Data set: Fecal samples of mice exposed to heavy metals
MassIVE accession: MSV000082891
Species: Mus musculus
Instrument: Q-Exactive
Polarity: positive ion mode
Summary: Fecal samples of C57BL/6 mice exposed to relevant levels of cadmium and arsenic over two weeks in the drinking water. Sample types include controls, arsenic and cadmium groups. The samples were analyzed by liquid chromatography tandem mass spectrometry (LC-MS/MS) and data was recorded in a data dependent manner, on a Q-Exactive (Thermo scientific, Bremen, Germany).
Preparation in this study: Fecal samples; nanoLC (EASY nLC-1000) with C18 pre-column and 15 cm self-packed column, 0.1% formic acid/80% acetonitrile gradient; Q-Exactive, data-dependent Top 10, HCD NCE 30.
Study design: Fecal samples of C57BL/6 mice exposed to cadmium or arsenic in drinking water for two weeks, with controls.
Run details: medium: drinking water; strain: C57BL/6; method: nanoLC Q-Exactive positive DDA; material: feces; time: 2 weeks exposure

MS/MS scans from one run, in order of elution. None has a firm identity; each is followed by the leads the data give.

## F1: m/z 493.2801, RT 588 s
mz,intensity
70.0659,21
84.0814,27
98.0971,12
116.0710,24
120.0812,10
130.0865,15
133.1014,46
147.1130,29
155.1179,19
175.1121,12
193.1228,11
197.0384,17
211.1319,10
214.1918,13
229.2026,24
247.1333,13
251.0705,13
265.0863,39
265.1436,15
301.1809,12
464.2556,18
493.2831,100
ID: Tentative composition C28H37N4O4+. A better scan would help confirm this. Confidence 0.61.
Peak formulas, by exact mass: 70.0659 = C4H8N+ | 84.0814 = C5H10N+ | 98.0971 = C6H12N+ | 116.0710 = C5H10NO2+ | 120.0812 = C8H10N+ | 130.0865 = C6H12NO2+ | 133.1014 = C10H13+ | 147.1130 = C6H15N2O2+ | 155.1179 = C8H15N2O+ | 175.1121 = C12H15O+ | 193.1228 = C12H17O2+ | 211.1319 = C10H17N3O2+• | 214.1918 = C11H24N3O+ | 229.2026 = C11H25N4O+ | 247.1333 = C15H19O3+ | 251.0705 = C16H11O3+ | 265.0863 = C17H13O3+ | 265.1436 = C15H21O4+ | 301.1809 = C19H25O3+ | 464.2556 = C27H34N3O4+ (loss of CH3N) | 493.2831 = C28H37N4O4+ precursor
Candidates for C28H36N4O4 [M+H]+, with the chance of each: 18% O=C1C2c3cc(ccc3OC2c2ccc(O)cc2)C2CC(O)=NCCCN1CCCCNCCCN2 | 7% O=C1CC2NCCCNCCCCN(CCCN1)C(=O)C=Cc1ccc(O)c(c1)Oc1ccc2cc1 | 3% O=C1CC2NCCCNCCCCN(CCCN1)C(=O)C1c3c(cccc32)OC1c1ccc(O)cc1 | 72% something else

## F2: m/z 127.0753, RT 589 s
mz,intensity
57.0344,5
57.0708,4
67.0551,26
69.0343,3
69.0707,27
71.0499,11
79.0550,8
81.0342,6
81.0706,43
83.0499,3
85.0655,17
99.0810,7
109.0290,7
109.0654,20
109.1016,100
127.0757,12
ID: Likely formula C7H10O2 ([M+H]+, ion C7H11O2+). Confidence 0.88.
Peak formulas, by exact mass: 57.0344 = C3H5O+ (loss of C4H6O) | 67.0551 = C5H7+ (loss of C2H4O2) | 69.0707 = C5H9+ (loss of C2H2O2) | 71.0499 = C4H7O+ (loss of C3H4O) | 79.0550 = C6H7+ (loss of CH4O2) | 81.0342 = C5H5O+ (loss of C2H6O) | 81.0706 = C6H9+ (loss of CH2O2) | 85.0655 = C5H9O+ (loss of C2H2O) | 99.0810 = C6H11O+ (loss of CO) | 109.0654 = C7H9O+ (loss of H2O) | 127.0757 = C7H11O2+ precursor

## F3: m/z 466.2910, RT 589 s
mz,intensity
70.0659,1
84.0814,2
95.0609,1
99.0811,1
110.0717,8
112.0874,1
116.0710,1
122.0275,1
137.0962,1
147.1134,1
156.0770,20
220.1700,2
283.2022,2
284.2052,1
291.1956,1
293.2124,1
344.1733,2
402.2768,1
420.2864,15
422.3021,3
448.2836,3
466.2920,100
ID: Likely formula C24H39N3O6 ([M+H]+, ion C24H40N3O6+). Class: Carboxylic acids and derivatives. A better scan would help confirm this. Confidence 0.73.
Peak formulas, by exact mass: 70.0659 = C4H8N+ | 84.0814 = C5H10N+ | 95.0609 = C5H7N2+ | 99.0811 = C6H11O+ | 110.0717 = C5H8N3+ | 112.0874 = C5H10N3+ | 116.0710 = C5H10NO2+ | 137.0962 = C9H13O+ | 147.1134 = C6H15N2O2+ | 156.0770 = C6H10N3O2+ | 220.1700 = C14H22NO+ | 283.2022 = C15H27N2O3+ | 293.2124 = C18H29O3+ | 402.2768 = C23H36N3O3+ (loss of CH2O2 + H2O) | 420.2864 = C23H38N3O4+ (loss of CH2O2) | 422.3021 = C23H40N3O4+ (loss of CO2) | 448.2836 = C24H38N3O5+ (loss of H2O) | 466.2920 = C24H40N3O6+ precursor

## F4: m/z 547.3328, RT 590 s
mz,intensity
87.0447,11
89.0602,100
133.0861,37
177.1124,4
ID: [M+H]+ of C24H50O13, probably dodecaethylene glycol, OCCOCCOCCOCCOCCOCCOCCOCCOCCOCCOCCOCCO. Confidence 0.84.
Peak formulas, by exact mass: 87.0447 = C4H7O2+ | 89.0602 = C4H9O2+ (piece *CCOCCO) | 133.0861 = C6H13O3+ (piece *CCOCCOCCO)
Candidates for C24H50O13 [M+H]+, with the chance of each: 84% dodecaethylene glycol, OCCOCCOCCOCCOCCOCCOCCOCCOCCOCCOCCOCCO | 16% something else

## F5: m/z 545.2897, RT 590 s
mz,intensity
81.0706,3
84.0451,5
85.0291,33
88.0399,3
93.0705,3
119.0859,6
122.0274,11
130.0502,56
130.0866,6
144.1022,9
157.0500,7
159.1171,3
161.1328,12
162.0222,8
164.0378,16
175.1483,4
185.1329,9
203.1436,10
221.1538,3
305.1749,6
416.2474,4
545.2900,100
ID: Tentative formulas, best first: C26H45N2O8S+, score 0.22. Fragments with one fitting formula: 161.1328 C12H17+, 159.1171 C12H15+, 130.0502 C5H8NO3+, 119.0859 C9H11+, 93.0705 C7H9+, 88.0399 C3H6NO2+, 85.0291 C4H5O2+, 84.0451 C4H6NO+.

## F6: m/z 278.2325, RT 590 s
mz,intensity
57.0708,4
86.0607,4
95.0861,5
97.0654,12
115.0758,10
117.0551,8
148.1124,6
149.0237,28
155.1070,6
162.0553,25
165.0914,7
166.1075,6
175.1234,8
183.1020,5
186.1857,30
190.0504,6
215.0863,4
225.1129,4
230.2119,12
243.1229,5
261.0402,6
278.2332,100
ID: Tentative composition C14H32NO4+. A better scan would help confirm this.

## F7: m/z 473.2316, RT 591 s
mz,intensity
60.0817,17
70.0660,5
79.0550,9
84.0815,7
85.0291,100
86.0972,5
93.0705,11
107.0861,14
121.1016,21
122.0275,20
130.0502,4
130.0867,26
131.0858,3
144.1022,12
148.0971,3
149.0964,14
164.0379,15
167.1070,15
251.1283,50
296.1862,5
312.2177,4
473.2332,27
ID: Tentative composition C22H37N2O7S+. Confidence 0.78.
Peak formulas, by exact mass: 60.0817 = C3H10N+ | 70.0660 = C4H8N+ | 79.0550 = C6H7+ | 84.0815 = C5H10N+ | 85.0291 = C4H5O2+ | 86.0972 = C5H12N+ | 93.0705 = C7H9+ | 107.0861 = C8H11+ | 121.1016 = C9H13+ | 122.0275 = C3H8NO2S+ | 130.0502 = C5H8NO3+ | 130.0867 = C6H12NO2+ | 144.1022 = C7H14NO2+ | 149.0964 = C10H13O+ | 164.0379 = C5H10NO3S+ | 167.1070 = C10H15O2+ | 251.1283 = C14H19O4+ | 296.1862 = C16H26NO4+ | 473.2332 = C22H37N2O7S+ precursor
Candidates for C22H36N2O7S [M+H]+, with the chance of each: 13% CCC=CCC=CC(CC(=O)OC(CC(=O)[O-])C[N+](C)(C)C)SCC(NC(C)=O)C(=O)O (in silico) | 87% something else

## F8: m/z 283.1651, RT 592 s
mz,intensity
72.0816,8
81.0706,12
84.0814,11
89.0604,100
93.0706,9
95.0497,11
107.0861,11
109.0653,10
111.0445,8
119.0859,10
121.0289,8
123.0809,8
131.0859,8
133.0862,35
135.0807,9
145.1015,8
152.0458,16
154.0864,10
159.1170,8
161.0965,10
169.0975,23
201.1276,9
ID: Tentative formulas, best first: C14H23N2O4+, score 0.61. Top candidate: [M+H]+ of C14H22N2O4. Under C14H23N2O4+: fragments: 169.0975 C8H13N2O2+, 161.0965 C11H13O+, 159.1170 C12H15+, 154.0864 C8H12NO2+, 145.1015 C11H13+, 135.0807 C9H11O+, 131.0859 C10H11+, 123.0809 C8H11O+, 121.0289 C7H5O2+, 119.0859 C9H11+, 111.0445 C6H7O2+, 109.0653 C7H9O+, 107.0861 C8H11+, 95.0497 C6H7O+, 93.0706 C7H9+, 84.0814 C5H10N+, 81.0706 C6H9+, 72.0816 C4H10N+.

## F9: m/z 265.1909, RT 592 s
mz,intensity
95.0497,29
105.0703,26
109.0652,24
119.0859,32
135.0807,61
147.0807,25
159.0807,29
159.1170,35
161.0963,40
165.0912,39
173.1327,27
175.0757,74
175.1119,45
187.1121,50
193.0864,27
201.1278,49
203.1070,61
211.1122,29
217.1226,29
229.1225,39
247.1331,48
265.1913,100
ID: Tentative formulas, best first: C15H25N2O2+, score 0.19. Fragments with one fitting formula: 173.1327 C13H17+, 159.1170 C12H15+, 119.0859 C9H11+, 109.0652 C7H9O+, 105.0703 C8H9+, 95.0497 C6H7O+.

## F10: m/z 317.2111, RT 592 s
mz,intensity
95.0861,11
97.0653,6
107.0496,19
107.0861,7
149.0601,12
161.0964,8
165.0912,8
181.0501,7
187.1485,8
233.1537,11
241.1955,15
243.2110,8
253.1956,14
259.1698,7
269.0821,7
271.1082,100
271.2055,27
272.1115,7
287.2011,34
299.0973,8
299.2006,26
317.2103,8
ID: Ion formula C20H29O3+; adduct and structure open. Confidence 0.99.
Peak formulas, by exact mass: 95.0861 = C7H11+ | 97.0653 = C6H9O+ | 107.0496 = C7H7O+ | 107.0861 = C8H11+ | 149.0601 = C9H9O2+ | 161.0964 = C11H13O+ | 165.0912 = C10H13O2+ | 187.1485 = C14H19+ | 233.1537 = C15H21O2+ (loss of C5H8O) | 241.1955 = C18H25+ (loss of C2H4O3) | 243.2110 = C18H27+ (loss of C2H2O3) | 253.1956 = C19H25+ (loss of CH2O2 + H2O) | 259.1698 = C17H23O2+ (loss of C3H6O) | 271.2055 = C19H27O+ (loss of CH2O2) | 287.2011 = C19H27O2+ (loss of CH2O) | 299.2006 = C20H27O2+ (loss of H2O) | 317.2103 = C20H29O3+ precursor
Candidates for C20H28O3 [M+H]+, with the chance of each: 19% Gibberellin A12 aldehyde, C=C1CC23CC1CCC2C1(C)CCCC(C)(C(=O)O)C1C3C=O | 81% something else

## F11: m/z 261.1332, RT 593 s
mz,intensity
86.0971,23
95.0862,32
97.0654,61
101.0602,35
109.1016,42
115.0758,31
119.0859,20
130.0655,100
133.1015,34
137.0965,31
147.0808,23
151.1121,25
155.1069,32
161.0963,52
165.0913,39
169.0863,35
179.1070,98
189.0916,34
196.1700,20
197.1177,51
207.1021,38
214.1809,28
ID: Precursor loses 3 H2O to 207.1021, CH2O2 + H2O to 197.1177, C6H10O4 to 115.0758. Fragments with one fitting formula: 130.0655 C9H8N+, 115.0758 C6H11O2+, 109.1016 C8H13+, 101.0602 C5H9O2+, 97.0654 C6H9O+, 95.0862 C7H11+, 86.0971 C5H12N+. Possible markers: 130.0655 (indole methylene), 86.0971 (leucine or isoleucine immonium).

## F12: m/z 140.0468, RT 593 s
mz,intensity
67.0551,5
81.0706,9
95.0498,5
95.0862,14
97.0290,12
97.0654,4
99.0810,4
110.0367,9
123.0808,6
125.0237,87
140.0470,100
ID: Tentative formulas, best first: C3H11NO3P+, score 0.58. Precursor loses CH2O to 110.0367.

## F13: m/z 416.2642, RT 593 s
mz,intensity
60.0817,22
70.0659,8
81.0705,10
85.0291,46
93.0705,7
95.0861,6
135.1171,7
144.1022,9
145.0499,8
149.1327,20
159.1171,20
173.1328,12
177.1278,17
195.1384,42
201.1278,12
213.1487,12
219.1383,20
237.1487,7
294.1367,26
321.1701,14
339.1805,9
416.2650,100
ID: Likely formula C21H37NO7 ([M+H]+, ion C21H38NO7+). Class: Fatty Acyls. Confidence 0.94.
Peak formulas, by exact mass: 60.0817 = C3H10N+ | 70.0659 = C4H8N+ | 81.0705 = C6H9+ | 85.0291 = C4H5O2+ | 93.0705 = C7H9+ | 95.0861 = C7H11+ | 135.1171 = C10H15+ | 144.1022 = C7H14NO2+ | 145.0499 = C6H9O4+ | 149.1327 = C11H17+ | 159.1171 = C12H15+ | 173.1328 = C13H17+ | 177.1278 = C12H17O+ | 195.1384 = C12H19O2+ | 201.1278 = C14H17O+ | 213.1487 = C12H21O3+ | 219.1383 = C14H19O2+ | 237.1487 = C14H21O3+ | 321.1701 = C18H25O5+ (loss of C3H13NO2) | 339.1805 = C18H27O6+ (loss of C3H11NO) | 416.2650 = C21H38NO7+ precursor

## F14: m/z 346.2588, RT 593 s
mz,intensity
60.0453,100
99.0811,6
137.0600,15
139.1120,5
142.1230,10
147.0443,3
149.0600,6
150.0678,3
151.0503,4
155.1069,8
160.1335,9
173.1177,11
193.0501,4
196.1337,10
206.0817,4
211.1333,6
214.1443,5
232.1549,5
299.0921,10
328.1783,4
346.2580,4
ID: Tentative composition C18H36NO5+. A better scan would help confirm this. Confidence 0.66.
Peak formulas, by exact mass: 60.0453 = C2H6NO+ | 99.0811 = C6H11O+ | 137.0600 = C8H9O2+ | 139.1120 = C9H15O+ | 142.1230 = C8H16NO+ | 149.0600 = C9H9O2+ | 155.1069 = C9H15O2+ | 160.1335 = C8H18NO2+ | 173.1177 = C9H17O3+ | 214.1443 = C11H20NO3+ | 232.1549 = C11H22NO4+ | 346.2580 = C18H36NO5+ precursor

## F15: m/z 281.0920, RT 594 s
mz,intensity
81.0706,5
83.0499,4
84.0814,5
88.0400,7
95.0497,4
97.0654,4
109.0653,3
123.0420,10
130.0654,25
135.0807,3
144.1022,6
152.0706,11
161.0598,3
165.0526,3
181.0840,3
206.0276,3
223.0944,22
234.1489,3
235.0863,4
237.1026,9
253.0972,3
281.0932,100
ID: Tentative composition C16H13N2O3+. Another ion of the same compound would help confirm this.

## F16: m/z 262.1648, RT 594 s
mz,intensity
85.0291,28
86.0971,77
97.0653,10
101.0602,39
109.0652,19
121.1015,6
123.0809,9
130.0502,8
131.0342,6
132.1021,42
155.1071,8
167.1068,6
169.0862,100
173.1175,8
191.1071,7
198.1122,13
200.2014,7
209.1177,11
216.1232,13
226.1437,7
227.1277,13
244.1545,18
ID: Tentative composition C12H24NO5+. A better scan would help confirm this. Confidence 0.86.
Peak formulas, by exact mass: 85.0291 = C4H5O2+ | 97.0653 = C6H9O+ | 101.0602 = C5H9O2+ | 109.0652 = C7H9O+ | 121.1015 = C9H13+ | 123.0809 = C8H11O+ | 131.0342 = C5H7O4+ | 155.1071 = C9H15O2+ | 167.1068 = C10H15O2+ (loss of C2H9NO3) | 169.0862 = C9H13O3+ (loss of C3H11NO2) | 173.1175 = C9H17O3+ (loss of C3H7NO2) | 191.1071 = C12H15O2+ (loss of H9NO3) | 209.1177 = C12H17O3+ (loss of 2 H2O + NH3) | 216.1232 = C10H18NO4+ (loss of C2H6O) | 226.1437 = C12H20NO3+ (loss of 2 H2O) | 227.1277 = C12H19O4+ (loss of H2O + NH3) | 244.1545 = C12H22NO4+ (loss of H2O)

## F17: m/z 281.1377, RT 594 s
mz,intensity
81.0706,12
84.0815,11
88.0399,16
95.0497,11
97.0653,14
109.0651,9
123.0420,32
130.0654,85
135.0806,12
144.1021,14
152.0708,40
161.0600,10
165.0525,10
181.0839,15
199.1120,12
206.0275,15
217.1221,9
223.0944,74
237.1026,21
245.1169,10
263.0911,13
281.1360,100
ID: Precursor loses 2 H2O to 245.1169, CH2O2 + H2O to 217.1221, C6H10O4 to 135.0806. Fragments with one fitting formula: 130.0654 C9H8N+, 109.0651 C7H9O+, 97.0653 C6H9O+, 95.0497 C6H7O+, 88.0399 C3H6NO2+, 84.0815 C5H10N+, 81.0706 C6H9+. Possible markers: 130.0654 (indole methylene).

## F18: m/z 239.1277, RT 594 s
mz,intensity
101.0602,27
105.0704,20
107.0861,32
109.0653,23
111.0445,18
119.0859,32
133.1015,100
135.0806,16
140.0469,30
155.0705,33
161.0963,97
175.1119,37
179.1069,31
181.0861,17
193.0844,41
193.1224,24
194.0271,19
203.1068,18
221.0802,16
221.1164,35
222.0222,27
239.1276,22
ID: Likely formula C13H18O4 ([M+H]+, ion C13H19O4+). Confidence 0.80.
Peak formulas, by exact mass: 101.0602 = C5H9O2+ | 105.0704 = C8H9+ | 107.0861 = C8H11+ | 109.0653 = C7H9O+ | 111.0445 = C6H7O2+ | 119.0859 = C9H11+ | 133.1015 = C10H13+ | 135.0806 = C9H11O+ | 140.0469 = C7H8O3+• | 155.0705 = C8H11O3+ (loss of C5H8O) | 161.0963 = C11H13O+ (loss of C2H6O3) | 175.1119 = C12H15O+ (loss of CH2O2 + H2O) | 179.1069 = C11H15O2+ (loss of C2H4O2) | 181.0861 = C10H13O3+ (loss of C3H6O) | 193.1224 = C12H17O2+ (loss of CH2O2) | 203.1068 = C13H15O2+ (loss of 2 H2O) | 239.1276 = C13H19O4+ precursor

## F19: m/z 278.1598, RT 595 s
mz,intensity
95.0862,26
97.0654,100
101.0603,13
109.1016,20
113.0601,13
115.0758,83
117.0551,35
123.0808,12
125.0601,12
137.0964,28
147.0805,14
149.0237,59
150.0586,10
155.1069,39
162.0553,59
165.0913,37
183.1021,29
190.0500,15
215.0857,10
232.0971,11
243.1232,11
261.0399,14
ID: Tentative composition C12H24NO6+. Confidence 0.71.
Peak formulas, by exact mass: 95.0862 = C7H11+ | 97.0654 = C6H9O+ | 101.0603 = C5H9O2+ | 109.1016 = C8H13+ | 113.0601 = C6H9O2+ | 115.0758 = C6H11O2+ | 117.0551 = C5H9O3+ | 123.0808 = C8H11O+ | 125.0601 = C7H9O2+ | 137.0964 = C9H13O+ | 147.0805 = C10H11O+ | 149.0237 = C8H5O3+ | 155.1069 = C9H15O2+ | 162.0553 = C9H8NO2+ | 165.0913 = C10H13O2+ | 183.1021 = C10H15O3+ (loss of C2H9NO3) | 243.1232 = C12H19O5+ (loss of H2O + NH3)

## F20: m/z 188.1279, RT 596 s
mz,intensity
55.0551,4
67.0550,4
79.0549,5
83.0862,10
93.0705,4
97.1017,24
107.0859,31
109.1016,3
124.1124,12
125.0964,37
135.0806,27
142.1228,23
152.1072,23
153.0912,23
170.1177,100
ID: Tentatively 9-amino-9-oxononanoic acid, NC(=O)CCCCCCCC(=O)O (C9H17NO3, [M+H]+). Class: Fatty Acyls. Confidence 0.53.
Peak formulas, by exact mass: 67.0550 = C5H7+ | 79.0549 = C6H7+ | 83.0862 = C6H11+ | 93.0705 = C7H9+ (loss of C2H9NO3) | 97.1017 = C7H13+ (loss of C2H5NO3) | 107.0859 = C8H11+ (loss of CH7NO3) | 124.1124 = C8H14N+ (loss of CH2O2 + H2O) | 125.0964 = C8H13O+ (loss of CH5NO2) | 135.0806 = C9H11O+ (loss of 2 H2O + NH3) | 142.1228 = C8H16NO+ (loss of CH2O2) | 152.1072 = C9H14NO+ (loss of 2 H2O) | 153.0912 = C9H13O2+ (loss of H2O + NH3) | 170.1177 = C9H16NO2+ (loss of H2O)
Candidates for C9H17NO3 [M+H]+, with the chance of each: 53% 9-amino-9-oxononanoic acid, NC(=O)CCCCCCCC(=O)O | 7% 8-amino-7-oxononanoic acid, CC(N)C(=O)CCCCCC(=O)O | 5% 8-amino-2-methyl-8-oxooctanoic acid, CC(CCCCCC(N)=O)C(=O)O | 35% something else

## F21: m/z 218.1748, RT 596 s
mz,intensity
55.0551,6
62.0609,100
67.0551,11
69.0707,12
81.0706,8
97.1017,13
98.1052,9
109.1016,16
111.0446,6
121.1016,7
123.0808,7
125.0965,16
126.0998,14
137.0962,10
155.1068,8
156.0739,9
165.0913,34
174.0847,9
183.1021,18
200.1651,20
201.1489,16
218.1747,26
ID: Likely formula C11H23NO3 ([M+H]+, ion C11H24NO3+). Confidence 0.77.
Peak formulas, by exact mass: 55.0551 = C4H7+ | 62.0609 = C2H8NO+ | 67.0551 = C5H7+ | 69.0707 = C5H9+ | 81.0706 = C6H9+ | 97.1017 = C7H13+ | 109.1016 = C8H13+ | 111.0446 = C6H7O2+ | 121.1016 = C9H13+ (loss of C2H11NO3) | 123.0808 = C8H11O+ (loss of C3H13NO2) | 125.0965 = C8H13O+ (loss of C3H11NO2) | 137.0962 = C9H13O+ (loss of C2H11NO2) | 155.1068 = C9H15O2+ (loss of C2H9NO) | 200.1651 = C11H22NO2+ (loss of H2O) | 201.1489 = C11H21O3+ (loss of NH3) | 218.1747 = C11H24NO3+ precursor
Candidates for C11H23NO3 [M+H]+, with the chance of each: 14% O=C(CCCCCCCCO)NCCO (in silico) | 86% something else

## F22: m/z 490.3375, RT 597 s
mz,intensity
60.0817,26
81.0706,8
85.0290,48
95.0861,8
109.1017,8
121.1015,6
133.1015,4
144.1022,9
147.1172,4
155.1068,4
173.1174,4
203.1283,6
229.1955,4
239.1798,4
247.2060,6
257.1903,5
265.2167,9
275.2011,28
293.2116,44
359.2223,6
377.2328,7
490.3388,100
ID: Tentatively the lipid CAR 18:1;O4 (C25H47NO8, [M+H]+). Confidence 0.84.
Peak formulas, by exact mass: 60.0817 = C3H10N+ | 81.0706 = C6H9+ | 85.0290 = C4H5O2+ | 95.0861 = C7H11+ | 109.1017 = C8H13+ | 121.1015 = C9H13+ | 133.1015 = C10H13+ | 144.1022 = C7H14NO2+ | 147.1172 = C11H15+ | 155.1068 = C9H15O2+ | 173.1174 = C9H17O3+ | 203.1283 = C10H19O4+ | 229.1955 = C17H25+ | 239.1798 = C18H23+ | 247.2060 = C17H27O+ | 257.1903 = C18H25O+ | 265.2167 = C17H29O2+ | 359.2223 = C22H31O4+ | 377.2328 = C22H33O5+ | 490.3388 = C25H48NO8+ precursor
